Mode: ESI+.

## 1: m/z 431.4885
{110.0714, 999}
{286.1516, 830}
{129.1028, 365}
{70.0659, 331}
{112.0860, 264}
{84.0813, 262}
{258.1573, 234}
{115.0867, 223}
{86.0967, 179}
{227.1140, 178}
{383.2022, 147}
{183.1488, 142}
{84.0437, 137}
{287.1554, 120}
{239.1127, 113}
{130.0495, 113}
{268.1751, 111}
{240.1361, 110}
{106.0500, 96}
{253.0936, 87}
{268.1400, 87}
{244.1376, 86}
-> Fragments with one fitting formula: 115.0867 C5H11N2O+, 86.0967 C5H12N+, 84.0813 C5H10N+, 70.0659 C4H8N+. No formula scored well. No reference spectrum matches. Elutes at 2.1 min.

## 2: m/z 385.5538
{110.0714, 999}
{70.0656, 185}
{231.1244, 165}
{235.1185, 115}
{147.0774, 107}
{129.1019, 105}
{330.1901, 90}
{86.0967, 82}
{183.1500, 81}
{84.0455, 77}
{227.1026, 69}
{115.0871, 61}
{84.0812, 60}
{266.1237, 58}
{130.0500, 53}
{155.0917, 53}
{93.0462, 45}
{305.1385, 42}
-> Fragments with one fitting formula: 115.0871 C5H11N2O+, 86.0967 C5H12N+, 84.0812 C5H10N+, 84.0455 C4H6NO+, 70.0656 C4H8N+. No formula scored well. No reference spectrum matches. Elutes at 2.1 min.

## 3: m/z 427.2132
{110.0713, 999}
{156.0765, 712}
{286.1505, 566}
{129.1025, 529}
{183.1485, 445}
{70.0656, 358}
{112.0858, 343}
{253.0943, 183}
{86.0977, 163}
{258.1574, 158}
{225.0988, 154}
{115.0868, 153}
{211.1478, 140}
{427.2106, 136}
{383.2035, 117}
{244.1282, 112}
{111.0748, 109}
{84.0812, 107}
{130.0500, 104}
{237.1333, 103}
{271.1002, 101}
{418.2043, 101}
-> Fragments with one fitting formula: 115.0868 C5H11N2O+, 86.0977 C5H12N+, 84.0812 C5H10N+, 70.0656 C4H8N+. No formula scored well. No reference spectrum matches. Elutes at 2.1 min.

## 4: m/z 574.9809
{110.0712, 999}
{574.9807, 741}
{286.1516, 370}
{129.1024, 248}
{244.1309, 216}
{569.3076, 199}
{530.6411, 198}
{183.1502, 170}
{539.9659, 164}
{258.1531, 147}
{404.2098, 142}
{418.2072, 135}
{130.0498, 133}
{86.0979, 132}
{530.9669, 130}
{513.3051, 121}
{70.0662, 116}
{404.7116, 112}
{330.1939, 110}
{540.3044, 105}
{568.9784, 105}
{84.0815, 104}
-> Fragments with one fitting formula: 84.0815 C5H10N+, 70.0662 C4H8N+. No formula scored well. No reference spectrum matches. Elutes at 2.1 min.

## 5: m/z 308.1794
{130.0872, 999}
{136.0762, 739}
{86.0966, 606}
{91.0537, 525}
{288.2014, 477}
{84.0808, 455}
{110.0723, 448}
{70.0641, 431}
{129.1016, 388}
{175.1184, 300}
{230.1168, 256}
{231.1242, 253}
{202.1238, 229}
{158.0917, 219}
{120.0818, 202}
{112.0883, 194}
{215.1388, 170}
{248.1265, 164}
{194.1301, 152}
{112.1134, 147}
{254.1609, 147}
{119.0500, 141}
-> Fragments with one fitting formula: 130.0872 C6H12NO2+, 86.0966 C5H12N+, 84.0808 C5H10N+, 70.0641 C4H8N+. No formula scored well. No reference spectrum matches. Elutes at 2.1 min.

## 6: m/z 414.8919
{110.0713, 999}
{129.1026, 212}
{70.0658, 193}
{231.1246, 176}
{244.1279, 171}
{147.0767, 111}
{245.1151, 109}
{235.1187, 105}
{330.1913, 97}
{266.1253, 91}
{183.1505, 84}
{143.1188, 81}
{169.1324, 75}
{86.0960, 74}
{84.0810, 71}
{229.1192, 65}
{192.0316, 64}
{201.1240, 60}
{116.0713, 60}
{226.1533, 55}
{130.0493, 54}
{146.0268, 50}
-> Fragments with one fitting formula: 143.1188 C7H15N2O+, 116.0713 C5H10NO2+, 86.0960 C5H12N+, 84.0810 C5H10N+, 70.0658 C4H8N+. No formula scored well. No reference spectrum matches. Elutes at 2.1 min.

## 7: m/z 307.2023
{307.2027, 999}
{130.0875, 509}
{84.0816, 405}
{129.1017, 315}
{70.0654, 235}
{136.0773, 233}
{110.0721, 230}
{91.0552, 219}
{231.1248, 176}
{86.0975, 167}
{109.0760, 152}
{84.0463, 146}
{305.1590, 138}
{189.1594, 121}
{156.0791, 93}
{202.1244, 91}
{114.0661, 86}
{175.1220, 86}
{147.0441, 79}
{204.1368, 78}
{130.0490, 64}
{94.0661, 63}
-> Best ion formula, uncertain: C17H27N2O3+. The call may need more than this one scan. Estimated probability 0.55. Elutes at 2.1 min.
Annotated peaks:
- 70.0654 C4H8N+
- 84.0816 C5H10N+
- 86.0975 C5H12N+
- 91.0552 C7H7+
- 94.0661 C6H8N+
- 109.0760 C6H9N2+ loss of C11H18O3
- 129.1017 C6H13N2O+ loss of C11H14O2
- 130.0490 C5H8NO3+ loss of C12H19N
- 147.0441 C9H7O2+ loss of C8H20N2O
- 156.0791 C11H10N+ loss of C6H17NO3
- 175.1220 C11H15N2+ loss of C6H12O3
- 189.1594 C9H21N2O2+ loss of C8H6O
- 204.1368 C13H18NO+ loss of C4H9NO2
- 307.2027 precursor

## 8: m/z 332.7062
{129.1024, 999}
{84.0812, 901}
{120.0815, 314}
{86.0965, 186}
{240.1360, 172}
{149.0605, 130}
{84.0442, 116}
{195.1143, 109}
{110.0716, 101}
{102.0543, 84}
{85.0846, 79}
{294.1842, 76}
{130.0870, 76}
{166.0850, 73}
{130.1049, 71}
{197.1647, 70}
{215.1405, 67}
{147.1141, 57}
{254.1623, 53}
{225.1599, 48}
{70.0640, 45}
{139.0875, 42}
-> Fragments with one fitting formula: 130.0870 C6H12NO2+, 102.0543 C4H8NO2+, 86.0965 C5H12N+, 84.0812 C5H10N+. No formula scored well. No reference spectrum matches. Elutes at 2.1 min.

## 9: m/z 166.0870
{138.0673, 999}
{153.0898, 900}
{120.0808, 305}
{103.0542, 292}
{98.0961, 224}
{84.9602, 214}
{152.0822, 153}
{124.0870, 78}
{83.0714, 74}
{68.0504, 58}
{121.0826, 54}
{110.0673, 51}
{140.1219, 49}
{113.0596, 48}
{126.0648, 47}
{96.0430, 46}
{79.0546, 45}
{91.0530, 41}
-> [M+H]+ of C9H11NO2, probably Phenylalanine, NC(Cc1ccccc1)C(=O)O. Estimated probability 0.71. Elutes at 2.2 min.
Annotated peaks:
- 68.0504 C4H6N+ loss of C5H6O2
- 79.0546 C6H7+ (piece *c1ccccc1)
- 91.0530 C7H7+ benzyl/tropylium
- 96.0430 C5H6NO+ loss of C4H6O
- 103.0542 C8H7+ loss of CH5NO2
- 113.0596 C6H9O2+ loss of C3H3N
- 120.0808 C8H10N+ phenylalanine immonium
Ranked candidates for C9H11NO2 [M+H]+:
- Phenylalanine, NC(Cc1ccccc1)C(=O)O, p=0.71
- none of these, p=0.29

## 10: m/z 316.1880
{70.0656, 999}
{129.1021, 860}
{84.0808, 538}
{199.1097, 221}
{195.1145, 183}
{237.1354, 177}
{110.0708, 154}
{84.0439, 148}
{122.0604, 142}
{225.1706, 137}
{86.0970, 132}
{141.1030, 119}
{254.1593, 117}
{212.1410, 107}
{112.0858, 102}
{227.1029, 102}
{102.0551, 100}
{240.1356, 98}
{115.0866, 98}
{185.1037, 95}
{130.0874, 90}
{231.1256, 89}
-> Best ion formula, uncertain: C14H26N3O5+. The call may need more than this one scan. Estimated probability 0.66. Elutes at 2.2 min.
Annotated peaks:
- 70.0656 C4H8N+
- 84.0439 C4H6NO+
- 84.0808 C5H10N+
- 86.0970 C5H12N+
- 102.0551 C4H8NO2+
- 110.0708 C5H8N3+
- 112.0858 C5H10N3+
- 115.0866 C5H11N2O+
- 122.0604 C7H8NO+ loss of C7H18N2O4
- 129.1021 C6H13N2O+ loss of C8H13NO4
- 141.1030 C7H13N2O+ loss of C7H13NO4
- 227.1029 C10H15N2O4+ loss of C4H11NO
- 240.1356 C11H18N3O3+ loss of C3H8O2
Ranked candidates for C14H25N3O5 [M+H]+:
- Ser-Pro-Ile, CCC(C)C(NC(=O)C1CCCN1C(=O)C(N)CO)C(=O)O, p=0.35
- Ser-Pro-Leu, CC(C)CC(NC(=O)C1CCCN1C(=O)C(N)CO)C(=O)O, p=0.06
- none of these, p=0.59

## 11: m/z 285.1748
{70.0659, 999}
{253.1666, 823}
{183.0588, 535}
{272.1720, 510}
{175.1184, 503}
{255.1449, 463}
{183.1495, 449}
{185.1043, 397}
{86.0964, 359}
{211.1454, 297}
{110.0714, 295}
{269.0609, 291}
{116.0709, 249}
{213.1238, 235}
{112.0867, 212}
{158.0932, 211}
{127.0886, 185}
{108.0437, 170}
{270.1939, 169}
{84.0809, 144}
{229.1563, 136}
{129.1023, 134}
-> Fragments with one fitting formula: 86.0964 C5H12N+, 84.0809 C5H10N+, 70.0659 C4H8N+. No formula scored well. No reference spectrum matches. Elutes at 2.2 min.

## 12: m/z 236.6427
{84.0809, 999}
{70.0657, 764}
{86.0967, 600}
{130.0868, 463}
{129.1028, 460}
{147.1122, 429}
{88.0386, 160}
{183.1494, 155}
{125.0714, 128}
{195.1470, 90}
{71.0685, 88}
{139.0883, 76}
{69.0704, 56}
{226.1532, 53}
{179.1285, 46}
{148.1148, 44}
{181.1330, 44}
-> No formula scored well. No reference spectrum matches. Elutes at 2.2 min.

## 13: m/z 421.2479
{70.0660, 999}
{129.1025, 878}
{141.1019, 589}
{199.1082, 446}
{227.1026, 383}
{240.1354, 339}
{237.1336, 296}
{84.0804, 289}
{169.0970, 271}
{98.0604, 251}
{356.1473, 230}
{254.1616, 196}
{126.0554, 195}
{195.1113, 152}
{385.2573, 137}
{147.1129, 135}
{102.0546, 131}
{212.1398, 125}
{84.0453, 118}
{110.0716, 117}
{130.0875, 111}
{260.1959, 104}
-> Fragments with one fitting formula: 102.0546 C4H8NO2+, 84.0804 C5H10N+, 84.0453 C4H6NO+, 70.0660 C4H8N+. Candidate ion formulas, none certain: C26H33N2O3+ (score 0.11, explains 92%). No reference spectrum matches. Elutes at 2.2 min.

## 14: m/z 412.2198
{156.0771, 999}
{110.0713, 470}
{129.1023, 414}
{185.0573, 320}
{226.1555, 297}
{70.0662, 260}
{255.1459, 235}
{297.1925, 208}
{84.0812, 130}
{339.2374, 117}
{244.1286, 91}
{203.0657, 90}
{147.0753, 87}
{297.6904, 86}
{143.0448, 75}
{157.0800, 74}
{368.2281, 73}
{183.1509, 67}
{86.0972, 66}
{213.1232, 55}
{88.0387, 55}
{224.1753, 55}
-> Fragments with one fitting formula: 88.0387 C3H6NO2+, 86.0972 C5H12N+, 84.0812 C5H10N+, 70.0662 C4H8N+. Candidate ion formulas, none certain: C23H30N3O4+ (score 0.45, explains 86%). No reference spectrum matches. Elutes at 2.2 min.

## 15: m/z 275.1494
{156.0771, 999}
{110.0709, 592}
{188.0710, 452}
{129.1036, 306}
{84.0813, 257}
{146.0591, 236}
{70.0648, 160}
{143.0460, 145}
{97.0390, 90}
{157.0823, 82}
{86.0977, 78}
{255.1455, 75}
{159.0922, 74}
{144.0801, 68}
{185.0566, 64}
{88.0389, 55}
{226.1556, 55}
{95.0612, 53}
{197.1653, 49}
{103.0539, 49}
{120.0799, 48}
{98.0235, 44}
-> Fragments with one fitting formula: 95.0612 C5H7N2+, 88.0389 C3H6NO2+, 86.0977 C5H12N+, 84.0813 C5H10N+, 70.0648 C4H8N+. Candidate ion formulas, none certain: C14H19N4O2+ (score 0.22, explains 84%). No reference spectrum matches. Elutes at 2.2 min.

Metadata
Source given for the study: food metagenome
Mass spectrometer: maXis
Preparation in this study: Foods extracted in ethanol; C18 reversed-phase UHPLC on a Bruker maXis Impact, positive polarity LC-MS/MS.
Study design: Untargeted LC-MS/MS metabolomics of simple and complex foods extracted in ethanol, part of a global food survey (plate 1). Samples were run at different dilutions alongside solvent blanks and standard mixes.
Extract: ethanol
Dose: 1x dilution
Method: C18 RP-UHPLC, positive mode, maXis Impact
Material: food
Project: FOOD Project - Plate 1
Accession: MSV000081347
